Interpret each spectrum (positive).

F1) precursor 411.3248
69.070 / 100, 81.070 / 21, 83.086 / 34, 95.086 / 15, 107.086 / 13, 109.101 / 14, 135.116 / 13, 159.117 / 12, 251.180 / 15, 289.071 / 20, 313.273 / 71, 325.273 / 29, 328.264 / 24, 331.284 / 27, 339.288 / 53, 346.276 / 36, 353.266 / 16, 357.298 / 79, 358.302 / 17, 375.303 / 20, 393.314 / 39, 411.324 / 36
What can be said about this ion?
Precursor loses H2O to 393.314. Assigned ions: 393.314 C28H41O+, 83.086 C6H11+, 81.070 C6H9+, 69.070 C5H9+. Best ion formula, uncertain: C28H43O2+. It comes off at 11.3 min.

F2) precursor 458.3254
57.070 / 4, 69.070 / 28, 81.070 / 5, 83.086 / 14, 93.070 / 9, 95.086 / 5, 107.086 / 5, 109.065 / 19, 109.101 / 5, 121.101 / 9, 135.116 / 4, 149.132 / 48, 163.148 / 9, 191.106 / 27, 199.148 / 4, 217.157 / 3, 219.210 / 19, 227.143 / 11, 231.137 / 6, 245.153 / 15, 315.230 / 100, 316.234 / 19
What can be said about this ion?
Fragments: 315.230 C21H31O2+, 149.132 C11H17+, 69.070 C5H9+. [M+NH4]+ of C28H40O4; best candidate, uncertain: Jiangxienone, CC(C)C(C)C=CC(C)C1CCC2C(=CC(=O)OC3(C)CCC=CC3=O)C(=O)CCC21C. Confidence 0.56. It comes off at 11.5 min.
Candidates for C28H40O4 [M+NH4]+, with the chance of each: Jiangxienone, CC(C)C(C)C=CC(C)C1CCC2C(=CC(=O)OC3(C)CCC=CC3=O)C(=O)CCC21C: 0.56; none of these: 0.44

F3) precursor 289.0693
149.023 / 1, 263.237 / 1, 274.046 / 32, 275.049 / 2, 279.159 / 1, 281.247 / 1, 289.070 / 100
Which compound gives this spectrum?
Likely formula C15H12O6 ([M+H]+, ion C15H13O6+). Confidence 0.79. It comes off at 11.8 min.

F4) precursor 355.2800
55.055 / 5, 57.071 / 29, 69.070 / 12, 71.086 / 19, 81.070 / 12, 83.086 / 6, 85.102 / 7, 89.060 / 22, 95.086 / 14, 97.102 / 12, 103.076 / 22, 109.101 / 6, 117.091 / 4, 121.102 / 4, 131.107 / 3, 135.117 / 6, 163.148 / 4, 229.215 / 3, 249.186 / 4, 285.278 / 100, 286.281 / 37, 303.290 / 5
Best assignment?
Low-mass fragments fit 103.076 C5H11O2+, 89.060 C4H9O2+, 71.086 C5H11+. It comes off at 12.3 min.

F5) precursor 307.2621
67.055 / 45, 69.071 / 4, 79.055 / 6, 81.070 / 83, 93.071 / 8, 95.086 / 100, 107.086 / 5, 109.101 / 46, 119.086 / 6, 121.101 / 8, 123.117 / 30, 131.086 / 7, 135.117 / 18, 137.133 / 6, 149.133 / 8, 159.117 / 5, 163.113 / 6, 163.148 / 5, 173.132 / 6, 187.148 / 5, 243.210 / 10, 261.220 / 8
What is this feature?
Peaks explained: 95.086 C7H11+, 81.070 C6H9+. Likely formula C20H34O2 ([M+H]+, ion C20H35O2+). Confidence 0.95. It comes off at 12.5 min.

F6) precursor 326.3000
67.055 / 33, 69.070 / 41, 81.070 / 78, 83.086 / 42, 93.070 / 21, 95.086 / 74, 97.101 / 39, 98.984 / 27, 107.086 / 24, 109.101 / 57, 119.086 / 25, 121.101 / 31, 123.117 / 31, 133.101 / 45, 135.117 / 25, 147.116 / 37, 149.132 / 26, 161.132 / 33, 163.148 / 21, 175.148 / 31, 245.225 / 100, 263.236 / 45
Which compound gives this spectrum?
Low-mass fragments fit 109.101 C8H13+, 95.086 C7H11+, 81.070 C6H9+. It comes off at 12.7 min.

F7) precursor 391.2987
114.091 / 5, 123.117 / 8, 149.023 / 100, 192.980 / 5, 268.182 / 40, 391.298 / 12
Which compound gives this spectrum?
Low-mass fragments fit 123.117 C9H15+, 114.091 C6H12NO+. It comes off at 13.1 min.

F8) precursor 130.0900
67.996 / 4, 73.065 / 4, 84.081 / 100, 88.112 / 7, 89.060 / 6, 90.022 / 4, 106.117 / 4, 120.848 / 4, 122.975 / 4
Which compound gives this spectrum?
Unassigned. It comes off at 13.3 min.

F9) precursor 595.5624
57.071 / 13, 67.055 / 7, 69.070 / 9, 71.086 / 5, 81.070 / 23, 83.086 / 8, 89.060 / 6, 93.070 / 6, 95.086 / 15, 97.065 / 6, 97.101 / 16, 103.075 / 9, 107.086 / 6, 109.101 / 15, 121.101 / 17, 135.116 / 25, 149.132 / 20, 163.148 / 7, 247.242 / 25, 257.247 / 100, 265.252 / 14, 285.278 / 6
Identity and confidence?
Peaks explained: 257.247 C16H33O2+, 135.116 C10H15+. Best ion formula, uncertain: C38H75O4+. Confidence 0.68. It comes off at 13.7 min.

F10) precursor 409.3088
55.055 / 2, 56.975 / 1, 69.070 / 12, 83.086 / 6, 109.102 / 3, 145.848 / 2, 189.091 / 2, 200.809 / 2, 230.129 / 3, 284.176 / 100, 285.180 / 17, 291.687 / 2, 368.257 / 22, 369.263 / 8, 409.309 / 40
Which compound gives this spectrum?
Formula candidates: C28H41O2+, score 0.79. Assuming C28H41O2+: fragment formulas: 83.086 C6H11+, 69.070 C5H9+. It comes off at 13.7 min.

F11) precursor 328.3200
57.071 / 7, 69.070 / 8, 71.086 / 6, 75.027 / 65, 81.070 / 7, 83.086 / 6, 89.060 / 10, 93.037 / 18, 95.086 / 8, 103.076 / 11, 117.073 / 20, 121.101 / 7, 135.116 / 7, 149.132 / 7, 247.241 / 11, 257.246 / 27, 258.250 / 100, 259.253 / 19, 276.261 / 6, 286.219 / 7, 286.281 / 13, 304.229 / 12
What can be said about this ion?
Fragments: 257.246 C16H33O2+, 247.241 C18H31+. Best ion formula, uncertain: C20H42NO2+. Some main peaks are unassigned, so the spectrum may be mixed. It comes off at 13.7 min.

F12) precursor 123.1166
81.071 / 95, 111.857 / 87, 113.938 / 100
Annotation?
Precursor loses C3H6 to 81.071. Best ion formula, uncertain: C9H15+. Possibly formed in the source. It comes off at 13.7 min.

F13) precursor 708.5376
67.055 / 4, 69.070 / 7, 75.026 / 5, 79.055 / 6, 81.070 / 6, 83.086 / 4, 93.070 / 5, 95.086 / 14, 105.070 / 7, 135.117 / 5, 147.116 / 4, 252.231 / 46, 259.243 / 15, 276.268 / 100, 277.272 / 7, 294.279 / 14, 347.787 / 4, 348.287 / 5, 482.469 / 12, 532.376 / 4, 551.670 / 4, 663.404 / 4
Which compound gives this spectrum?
Fragments: 294.279 C19H36NO+, 276.268 C19H34N+, 259.243 C19H31+, 252.231 C16H30NO+. Likely formula C41H73NO8 ([M+H]+, ion C41H74NO8+). Confidence 0.70. It comes off at 13.8 min.

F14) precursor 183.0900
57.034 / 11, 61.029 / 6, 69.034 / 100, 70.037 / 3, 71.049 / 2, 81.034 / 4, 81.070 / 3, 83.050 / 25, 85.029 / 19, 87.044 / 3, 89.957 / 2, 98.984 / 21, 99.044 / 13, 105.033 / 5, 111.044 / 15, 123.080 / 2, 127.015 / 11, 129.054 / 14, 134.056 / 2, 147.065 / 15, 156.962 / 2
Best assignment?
Low-mass fragments fit 129.054 C6H9O3+, 111.044 C6H7O2+, 61.029 C2H5O2+. It comes off at 13.9 min.

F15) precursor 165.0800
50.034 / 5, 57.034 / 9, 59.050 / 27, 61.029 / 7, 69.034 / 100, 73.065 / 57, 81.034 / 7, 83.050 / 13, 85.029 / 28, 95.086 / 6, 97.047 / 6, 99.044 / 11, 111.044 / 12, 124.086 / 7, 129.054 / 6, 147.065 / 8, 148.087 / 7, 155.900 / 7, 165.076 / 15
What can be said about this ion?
Low-mass fragments fit 111.044 C6H7O2+, 73.065 C4H9O+, 59.050 C3H7O+. It comes off at 14.1 min.

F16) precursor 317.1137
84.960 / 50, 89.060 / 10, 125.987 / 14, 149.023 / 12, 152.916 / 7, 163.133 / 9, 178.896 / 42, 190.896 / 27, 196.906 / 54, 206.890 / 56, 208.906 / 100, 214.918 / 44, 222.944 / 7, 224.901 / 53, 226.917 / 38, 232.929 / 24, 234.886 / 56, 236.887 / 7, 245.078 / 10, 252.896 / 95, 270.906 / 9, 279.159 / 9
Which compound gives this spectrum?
Low-mass fragments fit 163.133 C8H19O3+, 89.060 C4H9O2+. It comes off at 14.2 min.

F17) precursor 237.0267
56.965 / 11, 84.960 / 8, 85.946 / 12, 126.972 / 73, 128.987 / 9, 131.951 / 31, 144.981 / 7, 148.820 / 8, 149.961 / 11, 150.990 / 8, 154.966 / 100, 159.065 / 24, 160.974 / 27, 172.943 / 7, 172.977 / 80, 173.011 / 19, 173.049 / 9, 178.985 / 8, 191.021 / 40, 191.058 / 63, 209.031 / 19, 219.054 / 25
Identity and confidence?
Reads as inorganic or metal-containing ion. Confidence 0.80. It comes off at 14.3 min.

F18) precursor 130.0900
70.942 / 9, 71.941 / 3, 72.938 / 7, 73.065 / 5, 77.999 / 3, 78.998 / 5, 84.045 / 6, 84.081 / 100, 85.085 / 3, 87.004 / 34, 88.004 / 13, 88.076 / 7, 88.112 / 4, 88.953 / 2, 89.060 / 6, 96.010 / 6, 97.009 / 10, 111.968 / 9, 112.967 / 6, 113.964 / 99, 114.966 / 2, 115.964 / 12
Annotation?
No annotation. It comes off at 14.5 min.

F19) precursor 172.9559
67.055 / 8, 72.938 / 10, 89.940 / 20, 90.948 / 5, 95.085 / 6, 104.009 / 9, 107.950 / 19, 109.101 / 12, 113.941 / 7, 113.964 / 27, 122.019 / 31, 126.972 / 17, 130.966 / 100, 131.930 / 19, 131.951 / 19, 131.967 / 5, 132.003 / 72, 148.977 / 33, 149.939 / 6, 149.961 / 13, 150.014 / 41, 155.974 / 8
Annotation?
Reads as inorganic or metal-containing ion. Confidence 0.80. It comes off at 14.6 min.

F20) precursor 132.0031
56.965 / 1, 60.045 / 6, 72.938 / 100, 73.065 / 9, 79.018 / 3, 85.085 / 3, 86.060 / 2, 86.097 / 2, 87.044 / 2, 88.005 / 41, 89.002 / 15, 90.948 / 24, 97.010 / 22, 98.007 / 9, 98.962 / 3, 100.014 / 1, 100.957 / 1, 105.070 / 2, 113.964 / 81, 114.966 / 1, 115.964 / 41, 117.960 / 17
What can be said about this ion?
No annotation. It comes off at 14.7 min.

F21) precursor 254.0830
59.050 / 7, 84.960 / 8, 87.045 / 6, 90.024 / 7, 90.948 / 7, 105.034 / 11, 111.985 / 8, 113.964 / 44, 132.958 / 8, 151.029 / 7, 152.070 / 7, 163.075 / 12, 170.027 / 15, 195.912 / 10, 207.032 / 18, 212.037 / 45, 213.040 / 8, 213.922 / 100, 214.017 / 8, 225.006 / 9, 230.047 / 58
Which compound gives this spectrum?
Precursor loses C3H6 to 212.037. Low-mass fragments fit 87.045 C4H7O2+, 59.050 C3H7O+. It comes off at 14.9 min.

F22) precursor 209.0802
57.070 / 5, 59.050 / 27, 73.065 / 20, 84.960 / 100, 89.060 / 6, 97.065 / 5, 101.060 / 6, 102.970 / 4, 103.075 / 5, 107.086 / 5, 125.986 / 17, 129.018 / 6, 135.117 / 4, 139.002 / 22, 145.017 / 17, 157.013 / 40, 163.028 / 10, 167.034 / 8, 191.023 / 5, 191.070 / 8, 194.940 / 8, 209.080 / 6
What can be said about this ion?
Fragment formulas: 191.070 C11H11O3+, 167.034 C8H7O4+, 73.065 C4H9O+, 59.050 C3H7O+. Best ion formula, uncertain: C11H13O4+. Some main peaks are unassigned, so the spectrum may be mixed. It comes off at 14.9 min.

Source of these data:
The study covers: Bacteria, Fungi
Acquired on: Q Exactive Plus
Run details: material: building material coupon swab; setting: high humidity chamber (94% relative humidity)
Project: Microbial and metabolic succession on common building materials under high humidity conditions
Keywords: metabolomics, built environment
